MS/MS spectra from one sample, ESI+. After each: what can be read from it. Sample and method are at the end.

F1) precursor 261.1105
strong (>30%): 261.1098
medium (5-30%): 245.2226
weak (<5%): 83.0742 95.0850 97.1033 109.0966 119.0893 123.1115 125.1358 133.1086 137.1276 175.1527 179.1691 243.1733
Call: Tentative composition C13H18NaO4+. This ion alone may not settle the call. RT 438 s.

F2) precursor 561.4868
strong (>30%): 175.1355 249.1477 [C15H21O3+] 263.2388 [C18H31O+] 267.1528 281.2422
medium (5-30%): 97.1025 [C7H13+] 111.1170 [C8H15+] 117.0922 [C6H13O2+] 207.1396 [C13H19O2+] 245.2251 [C18H29+] 251.1286 [C14H19O4+] 264.2457 559.3724 561.4833 [precursor]
Call: Tentative composition C36H65O4+. Confidence 0.79. RT 439 s.

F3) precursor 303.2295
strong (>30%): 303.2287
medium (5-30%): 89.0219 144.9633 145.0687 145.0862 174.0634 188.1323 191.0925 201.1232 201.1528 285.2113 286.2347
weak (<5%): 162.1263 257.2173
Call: The ion is C18H32NaO2+. This ion alone may not settle the call. RT 440 s.

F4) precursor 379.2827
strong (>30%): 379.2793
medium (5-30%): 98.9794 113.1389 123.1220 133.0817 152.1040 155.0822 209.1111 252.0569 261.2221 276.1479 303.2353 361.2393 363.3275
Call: The ion is C21H40NaO4+. This ion alone may not settle the call. RT 440 s.

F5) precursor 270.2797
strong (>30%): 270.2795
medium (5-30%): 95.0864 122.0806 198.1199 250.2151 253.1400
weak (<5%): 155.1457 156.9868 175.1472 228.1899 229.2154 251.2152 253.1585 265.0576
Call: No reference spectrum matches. Formula: undetermined. RT 441 s.

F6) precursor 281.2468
strong (>30%): 97.1014 [C7H13+] 111.1182 [C8H15+] 245.2185 263.2348 [C18H31O+ loss of H2O] 264.2453 281.2498 [precursor]
medium (5-30%): 83.0855 [C6H11+] 95.0892 125.1320 [C9H17+] 133.0992 165.1276 [C11H17O+] 179.1456 197.1529 [C12H21O2+ loss of C6H12] 207.1797
Call: The ion is C18H33O2+. Confidence 0.98. RT 441 s.

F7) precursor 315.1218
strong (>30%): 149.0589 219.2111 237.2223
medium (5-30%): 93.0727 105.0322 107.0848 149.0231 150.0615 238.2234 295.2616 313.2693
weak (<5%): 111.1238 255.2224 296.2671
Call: [M+H]+ of C18H18O5, probably Diethylene glycol dibenzoate, O=C(OCCOCCOC(=O)c1ccccc1)c1ccccc1. Some main peaks are unassigned, so the spectrum may be mixed. RT 441 s.

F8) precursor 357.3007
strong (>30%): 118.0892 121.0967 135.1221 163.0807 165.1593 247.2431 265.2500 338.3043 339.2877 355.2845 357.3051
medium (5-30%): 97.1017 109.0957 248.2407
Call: Tentative composition C21H41O4+. Some main peaks are unassigned, so the spectrum may be mixed. RT 442 s.

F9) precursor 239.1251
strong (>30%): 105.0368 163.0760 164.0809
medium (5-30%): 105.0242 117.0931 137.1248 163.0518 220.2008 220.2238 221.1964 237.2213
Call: The ion is C13H19O4+. This scan alone may not settle the call. Some main peaks are unassigned, so the spectrum may be mixed. RT 443 s.

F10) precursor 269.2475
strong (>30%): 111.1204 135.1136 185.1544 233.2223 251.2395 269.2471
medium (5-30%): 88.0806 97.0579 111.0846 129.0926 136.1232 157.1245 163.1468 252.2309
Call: A weak lead: FA 17:1, C17H32O2, [M+H]+. Some main peaks are unassigned, so the spectrum may be mixed. RT 446 s.

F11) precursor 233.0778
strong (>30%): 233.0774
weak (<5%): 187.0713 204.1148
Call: The ion is C11H14NaO4+. This ion alone may not settle the call. RT 447 s.

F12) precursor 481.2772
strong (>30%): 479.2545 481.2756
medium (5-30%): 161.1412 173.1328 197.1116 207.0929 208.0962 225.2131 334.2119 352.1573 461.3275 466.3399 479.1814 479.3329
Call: Tentative composition C24H42NaO8+. This ion alone may not settle the call. RT 447 s.

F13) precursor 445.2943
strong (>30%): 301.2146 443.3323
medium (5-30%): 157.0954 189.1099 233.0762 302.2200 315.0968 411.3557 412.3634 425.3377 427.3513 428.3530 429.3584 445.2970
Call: Tentative composition C27H41O5+. RT 452 s.

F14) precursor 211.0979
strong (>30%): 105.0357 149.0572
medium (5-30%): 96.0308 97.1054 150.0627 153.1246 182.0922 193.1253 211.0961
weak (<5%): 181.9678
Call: Tentative composition C11H15O4+. This scan alone may not settle the call. Some main peaks are unassigned, so the spectrum may be mixed. RT 452 s.

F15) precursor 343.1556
strong (>30%): 105.0337 [C7H5O+] 163.0758 [C10H11O2+]
medium (5-30%): 163.0393 [C9H7O3+] 164.0800 266.2466 274.1677 327.2184 341.2672
weak (<5%): 91.0539 [C7H7+] 99.0649 139.0740 [C8H11O2+] 196.1244 237.1456 275.2155
Call: Tentatively Di(propylene glycol) dibenzoate, CC(COCC(C)OC(=O)c1ccccc1)OC(=O)c1ccccc1 (C20H22O5, [M+H]+). This scan alone may not settle the call. Confidence 0.65. RT 453 s.
Candidates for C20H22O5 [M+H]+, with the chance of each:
  Di(propylene glycol) dibenzoate, CC(COCC(C)OC(=O)c1ccccc1)OC(=O)c1ccccc1: 0.65
  3-(3-benzoyloxypropoxy)propyl benzoate, O=C(OCCCOCCCOC(=O)c1ccccc1)c1ccccc1: 0.08
  2-(2-benzoyloxypropoxy)propyl benzoate, CC(COC(=O)c1ccccc1)OCC(C)OC(=O)c1ccccc1: 0.07
  3-(2-benzoyloxypropoxy)propyl benzoate, CC(COCCCOC(=O)c1ccccc1)OC(=O)c1ccccc1: 0.03
  not listed: 0.17

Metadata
Organism: Homo sapiens
Acquired on: maXis
Material: skin swab
Extract: 80% methanol
Treatment: decomposition of donor body outdoors
Method: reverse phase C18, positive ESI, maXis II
Clinical group: deceased
Dataset: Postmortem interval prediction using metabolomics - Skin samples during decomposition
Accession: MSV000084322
